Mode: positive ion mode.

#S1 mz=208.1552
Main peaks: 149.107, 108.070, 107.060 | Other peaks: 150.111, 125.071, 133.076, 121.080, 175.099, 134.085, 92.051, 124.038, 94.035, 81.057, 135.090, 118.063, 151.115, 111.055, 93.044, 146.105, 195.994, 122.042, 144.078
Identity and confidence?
C10H18N5+; most likely C10H17N5 as [M+H]+. No structure assigned. This scan alone may not settle the call. RT 158 s.
Fragment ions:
  93.044 C5H5N2+ loss of C5H13N3
  107.060 C6H7N2+ loss of C4H11N3
  133.076 C8H9N2+ loss of C2H9N3
  134.085 C8H10N2+•
  149.107 C9H13N2+ loss of CH5N3

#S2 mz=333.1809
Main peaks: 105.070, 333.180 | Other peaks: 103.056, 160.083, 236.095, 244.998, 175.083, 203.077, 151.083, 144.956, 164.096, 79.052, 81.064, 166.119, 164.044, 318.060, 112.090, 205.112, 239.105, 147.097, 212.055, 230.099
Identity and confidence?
Tentative composition C18H25N2O4+. RT 187 s.

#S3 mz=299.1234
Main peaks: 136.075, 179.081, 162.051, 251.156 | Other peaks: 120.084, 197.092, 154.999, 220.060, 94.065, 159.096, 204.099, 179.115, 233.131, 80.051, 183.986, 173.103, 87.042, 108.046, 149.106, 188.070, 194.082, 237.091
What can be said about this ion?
Tentative composition C13H19N2O6+. This scan alone may not settle the call. RT 168 s.
Fragment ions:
  94.065 C6H8N+
  136.075 C8H10NO+ loss of C5H9NO5
  149.106 C9H13N2+ loss of C4H6O6
  179.081 C9H11N2O2+ loss of C4H8O4
  188.070 C11H10NO2+ loss of C2H9NO4
  194.082 C10H12NO3+ loss of C3H7NO3
  197.092 C9H13N2O3+ loss of C4H6O3
  220.060 C11H10NO4+ loss of C2H9NO2

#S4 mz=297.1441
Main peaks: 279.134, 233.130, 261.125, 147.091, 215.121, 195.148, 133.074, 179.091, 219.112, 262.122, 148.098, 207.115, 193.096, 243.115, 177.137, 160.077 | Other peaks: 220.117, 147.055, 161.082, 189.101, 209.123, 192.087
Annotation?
Tentative composition C14H21N2O5+. RT 202 s.
Fragment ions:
  147.055 C8H7N2O+ loss of C6H14O4
  147.091 C9H11N2+ loss of C5H10O5
  148.098 C9H12N2+•
  161.082 C7H13O4+ loss of C7H8N2O
  179.091 C7H15O5+ loss of C7H6N2
  189.101 C11H13N2O+ loss of C3H8O4
  192.087 C7H14NO5+ loss of C7H7N
  193.096 C10H13N2O2+ loss of C4H8O3
  195.148 C11H19N2O+ loss of C3H2O4
  219.112 C12H15N2O2+ loss of C2H6O3
  220.117 C9H18NO5+ loss of C5H3N
  279.134 C14H19N2O4+ loss of H2O

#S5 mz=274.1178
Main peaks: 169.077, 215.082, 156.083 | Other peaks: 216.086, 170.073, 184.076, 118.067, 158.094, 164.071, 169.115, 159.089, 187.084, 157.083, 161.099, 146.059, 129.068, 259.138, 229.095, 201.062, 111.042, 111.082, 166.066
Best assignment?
C14H16N3O3+; most likely C14H15N3O3 as [M+H]+. No structure assigned. This scan alone may not settle the call. RT 198 s.
Ranked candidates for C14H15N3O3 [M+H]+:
  NC(=O)CC1NC(C(=O)O)Cc2c1[nH]c1ccccc21 (in silico) (18%)
  none of these (82%)
Fragment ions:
  146.059 C9H8NO+ loss of C5H8N2O2
  164.071 C9H10NO2+ loss of C5H6N2O
  166.066 C12H8N+ loss of C2H8N2O3
  169.077 C11H9N2+ loss of C3H7NO3
  170.073 C12H10O+•
  184.076 C12H10NO+ loss of C2H6N2O2
  215.082 C12H11N2O2+ loss of C2H5NO

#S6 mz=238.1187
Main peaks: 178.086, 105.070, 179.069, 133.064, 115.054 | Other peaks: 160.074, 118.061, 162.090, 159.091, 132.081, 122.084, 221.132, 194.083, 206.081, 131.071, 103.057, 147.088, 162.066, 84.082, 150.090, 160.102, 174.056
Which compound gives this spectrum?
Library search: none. Ranked ion formulas (unconfirmed): C11H16N3O3+ 0.37. By mass alone: 132.081 C9H10N+, 131.071 C6H11O3+, 115.054 C9H7+, 105.070 C8H9+, 84.082 C5H10N+. RT 205 s.

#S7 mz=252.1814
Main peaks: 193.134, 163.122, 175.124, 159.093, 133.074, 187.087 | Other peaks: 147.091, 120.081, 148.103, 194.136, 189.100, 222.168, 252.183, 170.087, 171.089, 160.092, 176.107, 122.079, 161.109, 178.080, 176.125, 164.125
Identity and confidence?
C12H22N5O+; most likely C12H21N5O as [M+H]+. No structure assigned. This scan alone may not settle the call. RT 192 s.
Fragment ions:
  120.081 C8H10N+ loss of C4H12N4O
  147.091 C9H11N2+ loss of C3H11N3O
  159.093 C10H11N2+ loss of C2H11N3O
  163.122 C10H15N2+ loss of C2H7N3O
  175.124 C11H15N2+ loss of CH7N3O
  193.134 C11H17N2O+ loss of CH5N3
  252.183 precursor

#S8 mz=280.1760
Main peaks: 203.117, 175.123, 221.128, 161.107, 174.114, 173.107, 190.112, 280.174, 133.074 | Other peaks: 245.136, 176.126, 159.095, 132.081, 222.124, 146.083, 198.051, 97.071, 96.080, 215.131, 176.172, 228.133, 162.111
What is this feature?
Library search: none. No formula scored well. RT 170 s.

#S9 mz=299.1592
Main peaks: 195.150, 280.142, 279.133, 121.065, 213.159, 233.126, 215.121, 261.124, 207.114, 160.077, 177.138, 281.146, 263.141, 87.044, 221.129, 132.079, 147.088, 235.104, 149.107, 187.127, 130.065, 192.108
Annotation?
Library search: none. Ranked ion formulas (unconfirmed): C14H23N2O5+ 0.60. Top candidate: [M+H]+ of C14H22N2O5. Under C14H23N2O5+: assigned ions: 263.141 C14H19N2O3+, 221.129 C12H17N2O2+, 213.159 C11H21N2O2+, 207.114 C11H15N2O2+, 195.150 C11H19N2O+, 177.138 C11H17N2+, 149.107 C9H13N2+, 130.065 C9H8N+, 121.065 C8H9O+, 87.044 C4H7O2+. Mass differences fit C3H2O3 to 213.159. RT 201 s.

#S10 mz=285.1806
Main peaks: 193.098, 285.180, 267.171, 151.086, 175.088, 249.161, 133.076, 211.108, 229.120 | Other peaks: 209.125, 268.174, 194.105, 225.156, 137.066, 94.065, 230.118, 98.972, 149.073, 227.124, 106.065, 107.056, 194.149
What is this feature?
Tentative composition C14H25N2O4+. RT 172 s.

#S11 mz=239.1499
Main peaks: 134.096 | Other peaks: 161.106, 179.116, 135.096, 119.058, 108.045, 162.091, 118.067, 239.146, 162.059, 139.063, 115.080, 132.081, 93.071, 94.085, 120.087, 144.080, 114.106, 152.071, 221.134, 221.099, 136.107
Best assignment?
Tentative composition C11H19N4O2+. RT 186 s.
Fragment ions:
  93.071 C7H9+ loss of C4H10N4O2
  108.045 C6H6NO+ loss of C5H13N3O
  132.081 C9H10N+ loss of C2H9N3O2
  134.096 C9H12N+ loss of C2H7N3O2
  136.107 C4H14N3O2+ loss of C7H5N
  144.080 C10H10N+ loss of CH9N3O2
  152.071 C8H10NO2+ loss of C3H9N3
  161.106 C10H13N2+ loss of CH6N2O2
  162.091 C10H12NO+ loss of CH7N3O

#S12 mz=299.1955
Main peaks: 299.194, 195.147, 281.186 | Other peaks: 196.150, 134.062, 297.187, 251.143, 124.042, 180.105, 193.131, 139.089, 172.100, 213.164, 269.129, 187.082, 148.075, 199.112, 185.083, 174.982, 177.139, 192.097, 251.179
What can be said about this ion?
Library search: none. No formula scored well. Mass differences fit H2O to 281.186. RT 194 s.

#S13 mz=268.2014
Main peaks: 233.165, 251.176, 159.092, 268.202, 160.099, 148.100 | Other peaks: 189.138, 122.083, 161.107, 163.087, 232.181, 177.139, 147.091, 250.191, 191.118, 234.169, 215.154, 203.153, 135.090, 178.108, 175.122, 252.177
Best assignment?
C14H26N3O2+; most likely C14H25N3O2 as [M+H]+. No structure assigned. RT 202 s.
Fragment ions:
  122.083 C7H10N2+•
  147.091 C9H11N2+ loss of C5H15NO2
  148.100 C9H12N2+•
  175.122 C11H15N2+ loss of C3H11NO2
  177.139 C11H17N2+ loss of C3H9NO2
  189.138 C12H17N2+ loss of C2H9NO2
  191.118 C11H15N2O+ loss of C3H11NO
  203.153 C13H19N2+ loss of CH7NO2
  215.154 C14H19N2+ loss of 2 H2O + NH3
  232.181 C14H22N3+ loss of 2 H2O
  233.165 C14H21N2O+ loss of H2O + NH3
  250.191 C14H24N3O+ loss of H2O
  251.176 C14H23N2O2+ loss of NH3
  268.202 precursor

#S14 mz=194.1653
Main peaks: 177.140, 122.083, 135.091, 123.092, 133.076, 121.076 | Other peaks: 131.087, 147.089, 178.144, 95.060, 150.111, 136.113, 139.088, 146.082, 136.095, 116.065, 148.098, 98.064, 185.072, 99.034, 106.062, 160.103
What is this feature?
C11H20N3+; most likely C11H19N3 as [M+H]+. No structure assigned. RT 194 s.

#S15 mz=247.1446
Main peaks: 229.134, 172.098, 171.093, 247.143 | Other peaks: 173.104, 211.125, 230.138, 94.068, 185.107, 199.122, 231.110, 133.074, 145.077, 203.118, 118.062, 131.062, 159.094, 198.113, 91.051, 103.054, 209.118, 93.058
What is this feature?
Tentative composition C14H19N2O2+. This scan alone may not settle the call. RT 191 s.
Fragment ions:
  91.051 C2H7N2O2+ loss of C12H12
  93.058 C6H7N+•
  103.054 C8H7+ loss of C6H12N2O2
  145.077 C9H9N2+ loss of C5H10O2
  171.093 C11H11N2+ loss of C3H8O2
  185.107 C12H13N2+ loss of C2H6O2
  199.122 C13H15N2+ loss of CH4O2
  203.118 C12H15N2O+ loss of C2H4O
  229.134 C14H17N2O+ loss of H2O
  247.143 precursor

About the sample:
Sample origin: Solanum tuberosum
MS platform: maXis Impact
Study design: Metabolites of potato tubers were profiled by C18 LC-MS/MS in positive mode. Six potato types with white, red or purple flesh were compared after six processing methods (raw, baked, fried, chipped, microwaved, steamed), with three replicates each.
Flesh color: White
Strain: Atlantic
Method: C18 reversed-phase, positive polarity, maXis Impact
Treatment: Chips
Material: potato tuber
Study: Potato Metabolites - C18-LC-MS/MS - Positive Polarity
